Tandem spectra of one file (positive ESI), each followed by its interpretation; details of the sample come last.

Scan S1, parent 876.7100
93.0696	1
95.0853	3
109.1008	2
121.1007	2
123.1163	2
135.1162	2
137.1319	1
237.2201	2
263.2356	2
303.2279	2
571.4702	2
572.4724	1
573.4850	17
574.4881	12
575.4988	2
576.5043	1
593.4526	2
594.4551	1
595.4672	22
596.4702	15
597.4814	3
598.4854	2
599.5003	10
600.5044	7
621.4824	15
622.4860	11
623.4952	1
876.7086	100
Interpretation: Tentative composition C55H96NaO6+. tR 4095 s.

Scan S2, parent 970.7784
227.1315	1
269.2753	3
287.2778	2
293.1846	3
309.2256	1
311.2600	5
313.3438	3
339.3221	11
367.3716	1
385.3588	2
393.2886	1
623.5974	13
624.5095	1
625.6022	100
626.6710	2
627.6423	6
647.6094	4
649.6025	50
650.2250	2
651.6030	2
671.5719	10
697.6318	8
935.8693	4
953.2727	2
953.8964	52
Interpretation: Tentative composition C63H104NO6+. tR 4101 s.

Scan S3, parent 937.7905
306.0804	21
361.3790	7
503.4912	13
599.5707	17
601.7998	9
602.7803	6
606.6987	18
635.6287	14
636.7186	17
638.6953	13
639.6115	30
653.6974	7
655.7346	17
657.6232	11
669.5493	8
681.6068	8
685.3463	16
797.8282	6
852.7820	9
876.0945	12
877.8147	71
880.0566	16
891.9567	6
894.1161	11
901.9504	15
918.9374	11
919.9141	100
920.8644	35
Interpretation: Tentative composition C59H105N2O6+. Another ion of the same compound would help confirm this. tR 4100 s.

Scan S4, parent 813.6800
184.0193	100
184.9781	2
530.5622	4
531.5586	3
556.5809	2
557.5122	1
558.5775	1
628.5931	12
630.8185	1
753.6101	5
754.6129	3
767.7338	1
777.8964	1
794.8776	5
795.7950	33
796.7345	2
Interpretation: The ion is C47H94N2O6P+. This scan alone may not settle the call. tR 4121 s.

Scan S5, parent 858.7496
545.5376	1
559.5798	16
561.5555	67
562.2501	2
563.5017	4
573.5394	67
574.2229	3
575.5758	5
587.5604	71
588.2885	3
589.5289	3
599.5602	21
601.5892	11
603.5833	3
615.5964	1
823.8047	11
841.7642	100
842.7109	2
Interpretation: Tentative composition C54H100NO6+. This scan alone may not settle the call. Confidence 0.74. tR 4110 s.
Peak formulas, by exact mass: m/z 601.5892 C41H77O2+; m/z 599.5602 C37H75O5+; m/z 587.5604 C36H75O5+; m/z 575.5758 C39H75O2+; m/z 563.5017 C36H67O4+; m/z 561.5555 C38H73O2+; m/z 559.5798 C39H75O+

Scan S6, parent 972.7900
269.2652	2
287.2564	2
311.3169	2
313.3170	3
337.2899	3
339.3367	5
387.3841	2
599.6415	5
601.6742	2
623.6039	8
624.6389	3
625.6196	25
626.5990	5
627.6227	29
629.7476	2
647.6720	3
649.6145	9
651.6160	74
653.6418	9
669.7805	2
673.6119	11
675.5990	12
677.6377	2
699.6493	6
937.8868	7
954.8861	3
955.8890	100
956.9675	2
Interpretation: Tentative composition C63H106NO6+. This scan alone may not settle the call. tR 4120 s.

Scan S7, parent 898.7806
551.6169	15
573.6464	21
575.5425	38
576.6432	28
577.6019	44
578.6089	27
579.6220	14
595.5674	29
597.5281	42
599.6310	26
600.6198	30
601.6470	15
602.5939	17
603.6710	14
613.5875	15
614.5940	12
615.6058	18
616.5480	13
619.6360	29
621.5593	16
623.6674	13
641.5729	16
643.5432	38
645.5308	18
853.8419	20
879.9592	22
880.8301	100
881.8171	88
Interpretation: Tentative composition C57H104NO6+. tR 4088 s.

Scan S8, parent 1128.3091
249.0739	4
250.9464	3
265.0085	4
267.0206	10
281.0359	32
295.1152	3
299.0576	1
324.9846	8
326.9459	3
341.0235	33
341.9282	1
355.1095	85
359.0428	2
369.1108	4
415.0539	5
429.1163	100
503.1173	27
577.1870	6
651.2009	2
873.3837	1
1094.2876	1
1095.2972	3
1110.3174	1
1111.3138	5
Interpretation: Likely siloxane background ion. This scan alone may not settle the call. Confidence 0.93. tR 4088 s.

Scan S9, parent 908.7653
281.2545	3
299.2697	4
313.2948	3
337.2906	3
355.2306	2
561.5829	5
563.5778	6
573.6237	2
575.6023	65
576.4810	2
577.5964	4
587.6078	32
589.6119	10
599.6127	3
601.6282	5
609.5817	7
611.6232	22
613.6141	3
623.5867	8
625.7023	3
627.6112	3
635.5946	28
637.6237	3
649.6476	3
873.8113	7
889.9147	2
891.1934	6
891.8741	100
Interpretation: Tentative composition C58H102NO6+. tR 4115 s.

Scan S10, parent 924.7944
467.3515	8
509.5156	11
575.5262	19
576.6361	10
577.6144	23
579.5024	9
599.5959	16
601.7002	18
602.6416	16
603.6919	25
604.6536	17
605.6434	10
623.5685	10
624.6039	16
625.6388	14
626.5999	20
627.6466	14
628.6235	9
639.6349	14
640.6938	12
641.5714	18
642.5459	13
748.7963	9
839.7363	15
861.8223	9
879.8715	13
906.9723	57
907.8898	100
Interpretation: Tentative composition C59H106NO6+. tR 4098 s.

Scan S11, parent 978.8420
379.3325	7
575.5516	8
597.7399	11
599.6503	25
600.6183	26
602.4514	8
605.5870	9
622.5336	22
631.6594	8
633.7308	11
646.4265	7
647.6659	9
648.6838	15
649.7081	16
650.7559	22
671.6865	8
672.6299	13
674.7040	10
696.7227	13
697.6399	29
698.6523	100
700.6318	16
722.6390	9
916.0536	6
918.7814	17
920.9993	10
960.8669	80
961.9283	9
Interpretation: Ion C63H112NO6+, likely [M+NH4]+ of C63H108O6; structure open. tR 4107 s.

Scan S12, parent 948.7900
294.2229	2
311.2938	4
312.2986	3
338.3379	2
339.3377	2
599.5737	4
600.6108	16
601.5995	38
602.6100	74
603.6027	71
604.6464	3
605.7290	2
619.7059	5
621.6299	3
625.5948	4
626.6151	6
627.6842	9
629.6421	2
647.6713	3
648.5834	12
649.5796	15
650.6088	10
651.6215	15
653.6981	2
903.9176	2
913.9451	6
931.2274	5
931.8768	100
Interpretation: Tentative composition C61H104NO6+. The selected precursor is its M+2 isotope peak. tR 4109 s.

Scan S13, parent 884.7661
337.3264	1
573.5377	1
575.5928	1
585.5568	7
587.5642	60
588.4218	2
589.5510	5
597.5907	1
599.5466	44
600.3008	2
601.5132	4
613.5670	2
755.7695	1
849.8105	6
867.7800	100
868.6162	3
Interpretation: Tentative composition C56H102NO6+. This scan alone may not settle the call. tR 4118 s.

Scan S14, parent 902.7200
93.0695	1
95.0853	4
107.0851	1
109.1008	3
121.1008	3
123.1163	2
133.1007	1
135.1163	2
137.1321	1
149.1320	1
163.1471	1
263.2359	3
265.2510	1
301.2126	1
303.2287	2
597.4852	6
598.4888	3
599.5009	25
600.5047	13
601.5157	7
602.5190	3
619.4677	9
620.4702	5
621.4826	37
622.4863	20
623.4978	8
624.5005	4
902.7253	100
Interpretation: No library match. No confident formula. Fragments with one fitting formula: 135.1163 C10H15+, 123.1163 C9H15+, 121.1008 C9H13+, 109.1008 C8H13+, 95.0853 C7H11+. tR 4110 s.

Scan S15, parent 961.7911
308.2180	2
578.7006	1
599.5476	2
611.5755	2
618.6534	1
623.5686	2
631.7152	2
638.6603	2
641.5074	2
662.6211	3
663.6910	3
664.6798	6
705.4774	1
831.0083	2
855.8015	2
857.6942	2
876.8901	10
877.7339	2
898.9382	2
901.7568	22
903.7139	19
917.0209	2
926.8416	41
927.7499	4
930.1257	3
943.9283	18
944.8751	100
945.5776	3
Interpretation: Tentative composition C61H105N2O6+. Another ion of the same compound would help confirm this. Much of the strong signal is not assigned to this ion. tR 4113 s.

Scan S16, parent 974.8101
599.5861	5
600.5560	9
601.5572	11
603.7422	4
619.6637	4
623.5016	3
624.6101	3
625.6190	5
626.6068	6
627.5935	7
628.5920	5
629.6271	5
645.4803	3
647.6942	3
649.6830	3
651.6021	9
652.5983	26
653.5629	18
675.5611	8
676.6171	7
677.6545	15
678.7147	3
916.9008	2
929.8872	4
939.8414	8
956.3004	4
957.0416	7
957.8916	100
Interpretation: Tentative composition C63H108NO6+. Much of the strong signal is not assigned to this ion. tR 4114 s.

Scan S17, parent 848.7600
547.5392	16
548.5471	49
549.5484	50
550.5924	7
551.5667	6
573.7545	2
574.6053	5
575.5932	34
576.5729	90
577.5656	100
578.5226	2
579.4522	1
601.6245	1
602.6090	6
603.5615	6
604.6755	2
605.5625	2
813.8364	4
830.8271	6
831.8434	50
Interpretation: Tentative composition C53H100NO6+. The selected precursor is its M+2 isotope peak. tR 4128 s.

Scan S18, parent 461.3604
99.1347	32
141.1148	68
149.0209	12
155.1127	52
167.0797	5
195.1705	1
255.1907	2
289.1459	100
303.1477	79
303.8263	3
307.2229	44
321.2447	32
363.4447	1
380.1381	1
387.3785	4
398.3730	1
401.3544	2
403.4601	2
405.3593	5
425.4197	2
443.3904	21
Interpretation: The ion is C29H49O4+. This scan alone may not settle the call. Much of the strong signal is not assigned to this ion. tR 4116 s.

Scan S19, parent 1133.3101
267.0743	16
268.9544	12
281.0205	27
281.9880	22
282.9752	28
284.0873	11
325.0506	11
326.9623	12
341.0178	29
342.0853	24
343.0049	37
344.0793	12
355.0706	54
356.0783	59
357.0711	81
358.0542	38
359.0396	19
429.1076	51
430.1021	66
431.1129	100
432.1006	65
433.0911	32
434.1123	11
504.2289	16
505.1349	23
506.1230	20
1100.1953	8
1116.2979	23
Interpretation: Likely siloxane background ion. This scan alone may not settle the call. Confidence 0.93. tR 4091 s.

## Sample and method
Organism: Mus musculus
Instrument: LTQ Orbitrap Velos
This injection: time: 1 days; material: lung; method: lipidomics LC-MS/MS positive mode, LTQ Orbitrap Velos
Title: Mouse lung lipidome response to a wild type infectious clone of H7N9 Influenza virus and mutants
Tags: omics, lipidomics, H7N9
